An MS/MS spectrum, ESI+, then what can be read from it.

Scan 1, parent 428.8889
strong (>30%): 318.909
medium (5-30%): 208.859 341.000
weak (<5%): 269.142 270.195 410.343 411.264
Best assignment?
Composition C9H16Cl6O4P+; not identified further. A better scan would help confirm this. Some main peaks are unassigned, so the spectrum may be mixed. tR 77.3 min.

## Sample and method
Organism or sample type: Mus musculus
Acquired on: LTQ Orbitrap Velos
Preparation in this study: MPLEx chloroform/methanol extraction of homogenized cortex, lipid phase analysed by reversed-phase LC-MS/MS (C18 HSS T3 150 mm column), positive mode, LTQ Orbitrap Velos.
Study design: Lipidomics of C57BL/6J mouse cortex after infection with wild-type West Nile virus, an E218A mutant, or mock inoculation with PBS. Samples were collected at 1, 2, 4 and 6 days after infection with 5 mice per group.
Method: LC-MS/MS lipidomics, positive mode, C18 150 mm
Time: 6 days
Treatment: wild-type West Nile virus
Material: brain cortex
Strain: C57BL/6J
Extract: MPLEx chloroform/methanol, lipid phase
Project: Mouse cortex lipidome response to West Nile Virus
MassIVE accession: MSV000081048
